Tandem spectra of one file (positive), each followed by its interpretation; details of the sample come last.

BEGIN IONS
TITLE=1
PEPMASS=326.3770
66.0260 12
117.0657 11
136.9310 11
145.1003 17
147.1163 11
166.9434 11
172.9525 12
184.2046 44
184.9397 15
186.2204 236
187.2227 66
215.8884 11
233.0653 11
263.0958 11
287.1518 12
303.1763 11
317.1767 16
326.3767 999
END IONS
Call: Main product ions: 186.2204 C12H28N+, 184.2046 C12H26N+. [M]+ of C22H48N; a weak lead is Didecyl-dimethylammonium, CCCCCCCCCC[N+](C)(C)CCCCCCCCCC or something close to it. Retention time: 626 s.
Candidates for C22H48N [M]+, with the chance of each: Didecyl-dimethylammonium, CCCCCCCCCC[N+](C)(C)CCCCCCCCCC, p=58%; something else, p=42%

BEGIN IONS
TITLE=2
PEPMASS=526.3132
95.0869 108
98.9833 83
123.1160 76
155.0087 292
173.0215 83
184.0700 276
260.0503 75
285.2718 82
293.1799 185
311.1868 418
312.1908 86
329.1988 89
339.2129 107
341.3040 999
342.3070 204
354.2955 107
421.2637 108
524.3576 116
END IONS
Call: Fragments: 341.3040 C21H41O3+, 155.0087 C3H8O5P+, 98.9833 H4O4P+, 95.0869 C7H11+. Probably LPS 18:0, C24H48NO9P, as [M+H]+. Retention time: 639 s.

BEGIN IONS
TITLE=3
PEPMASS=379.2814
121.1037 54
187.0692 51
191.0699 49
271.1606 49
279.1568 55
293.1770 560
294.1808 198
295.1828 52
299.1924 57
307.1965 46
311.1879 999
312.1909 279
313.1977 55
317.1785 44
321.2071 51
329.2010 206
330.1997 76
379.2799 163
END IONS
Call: Tentative composition C23H39O4+. This scan alone may not settle the call. Much of the strong signal is not assigned to this ion. Retention time: 640 s.

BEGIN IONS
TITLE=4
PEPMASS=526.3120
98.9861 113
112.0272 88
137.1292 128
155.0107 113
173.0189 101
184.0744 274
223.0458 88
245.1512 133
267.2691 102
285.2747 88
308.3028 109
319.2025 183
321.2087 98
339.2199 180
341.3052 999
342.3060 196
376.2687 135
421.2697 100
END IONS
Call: Main product ions: 376.2687 C19H38NO6+, 341.3052 C21H41O3+, 319.2025 C16H32O4P+, 245.1512 C16H21O2+. A weak lead: LPS 18:0, C24H48NO9P, [M+H]+. Retention time: 645 s.

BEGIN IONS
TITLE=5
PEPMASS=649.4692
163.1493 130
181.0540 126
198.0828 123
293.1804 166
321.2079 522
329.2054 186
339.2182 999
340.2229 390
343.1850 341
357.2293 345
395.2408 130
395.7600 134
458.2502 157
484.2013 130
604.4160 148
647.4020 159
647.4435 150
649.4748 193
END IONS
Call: Precursor loses C2H7N to 604.4160. Low-mass fragments fit 163.1493 C12H19+. Formula: undetermined. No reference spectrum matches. Retention time: 646 s.

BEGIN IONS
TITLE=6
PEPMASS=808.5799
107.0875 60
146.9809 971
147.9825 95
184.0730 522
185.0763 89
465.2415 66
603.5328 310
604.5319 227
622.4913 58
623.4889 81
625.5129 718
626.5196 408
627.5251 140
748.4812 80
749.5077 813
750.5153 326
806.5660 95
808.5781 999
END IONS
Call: Precursor loses C3H9N to 749.5077. A weak lead: PC 36:2, C44H84NO8P, [M+Na]+. This scan alone may not settle the call. Retention time: 660 s.

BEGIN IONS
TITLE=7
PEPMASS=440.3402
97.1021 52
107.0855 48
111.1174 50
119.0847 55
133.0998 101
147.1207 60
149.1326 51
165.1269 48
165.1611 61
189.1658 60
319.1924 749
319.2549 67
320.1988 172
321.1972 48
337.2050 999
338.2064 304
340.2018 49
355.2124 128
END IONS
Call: Low-mass fragments fit 149.1326 C11H17+, 97.1021 C7H13+. Formula: undetermined. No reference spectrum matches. Retention time: 660 s.

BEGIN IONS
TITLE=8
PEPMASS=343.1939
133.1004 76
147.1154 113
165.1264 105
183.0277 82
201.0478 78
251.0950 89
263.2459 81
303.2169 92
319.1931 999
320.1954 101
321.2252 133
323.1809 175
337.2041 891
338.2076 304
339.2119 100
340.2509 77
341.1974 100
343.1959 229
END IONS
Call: Tentative composition C15H27N4O5+. The call may need more than this one scan. Much of the strong signal is not assigned to this ion. Retention time: 662 s.

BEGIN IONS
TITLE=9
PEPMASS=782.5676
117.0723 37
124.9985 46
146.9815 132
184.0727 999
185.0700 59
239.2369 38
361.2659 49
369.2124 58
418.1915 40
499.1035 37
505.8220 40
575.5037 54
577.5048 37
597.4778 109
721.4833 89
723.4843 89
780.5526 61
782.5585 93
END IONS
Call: Main product ions: 575.5037 C37H67O4+, 184.0727 C5H15NO4P+, 124.9985 C2H6O4P+. Probably PC 36:4, C44H80NO8P, as [M+H]+. Retention time: 668 s.

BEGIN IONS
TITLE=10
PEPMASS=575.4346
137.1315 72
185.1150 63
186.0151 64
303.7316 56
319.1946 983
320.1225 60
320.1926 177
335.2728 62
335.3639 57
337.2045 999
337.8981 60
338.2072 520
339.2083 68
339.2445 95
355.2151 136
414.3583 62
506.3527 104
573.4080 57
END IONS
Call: Tentative composition C35H59O6+. This scan alone may not settle the call. Much of the strong signal is not assigned to this ion. Retention time: 673 s.

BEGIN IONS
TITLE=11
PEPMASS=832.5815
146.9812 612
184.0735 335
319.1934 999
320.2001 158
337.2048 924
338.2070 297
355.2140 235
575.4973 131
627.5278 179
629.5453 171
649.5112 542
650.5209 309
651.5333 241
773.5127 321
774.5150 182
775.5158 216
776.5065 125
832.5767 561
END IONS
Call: Precursor loses C3H9N to 773.5127. Fragments: 773.5127 C43H75NaO8P+, 146.9812 C2H5NaO4P+. Tentative composition C46H84NNaO8P+. Retention time: 679 s.

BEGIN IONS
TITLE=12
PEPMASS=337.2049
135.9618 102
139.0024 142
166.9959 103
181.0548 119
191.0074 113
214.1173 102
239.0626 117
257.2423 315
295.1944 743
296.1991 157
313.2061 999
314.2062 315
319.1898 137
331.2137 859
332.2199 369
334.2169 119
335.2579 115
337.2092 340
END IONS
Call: Precursor loses C2H2O to 295.1944. Formula: undetermined. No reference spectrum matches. Retention time: 683 s.

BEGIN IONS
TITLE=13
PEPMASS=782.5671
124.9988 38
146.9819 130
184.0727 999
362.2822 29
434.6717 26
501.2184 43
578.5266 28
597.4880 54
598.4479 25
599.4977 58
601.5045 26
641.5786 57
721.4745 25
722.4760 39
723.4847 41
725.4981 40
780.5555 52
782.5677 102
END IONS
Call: Tentative composition C42H82NNaO8P+. Retention time: 687 s.

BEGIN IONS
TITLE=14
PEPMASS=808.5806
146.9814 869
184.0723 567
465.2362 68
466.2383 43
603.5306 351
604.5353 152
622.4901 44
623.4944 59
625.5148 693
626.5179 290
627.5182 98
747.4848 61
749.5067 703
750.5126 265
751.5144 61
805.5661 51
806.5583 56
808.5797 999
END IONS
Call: Precursor loses C3H9N to 749.5067. Likely formula C44H84NO8P ([M+Na]+, ion C44H84NNaO8P+). This scan alone may not settle the call. Retention time: 692 s.

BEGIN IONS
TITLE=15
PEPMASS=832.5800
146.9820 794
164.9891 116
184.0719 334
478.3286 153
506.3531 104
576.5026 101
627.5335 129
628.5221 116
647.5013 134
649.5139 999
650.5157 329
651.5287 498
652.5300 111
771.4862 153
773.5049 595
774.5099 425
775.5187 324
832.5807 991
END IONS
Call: Precursor loses C3H9N to 773.5049. Tentative composition C46H84NNaO8P+. Retention time: 694 s.

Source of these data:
Species: Mus musculus
Acquired on: maXis
Preparation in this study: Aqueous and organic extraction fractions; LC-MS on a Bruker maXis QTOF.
This injection: extract: aqueous
Data set: Mouse dataset
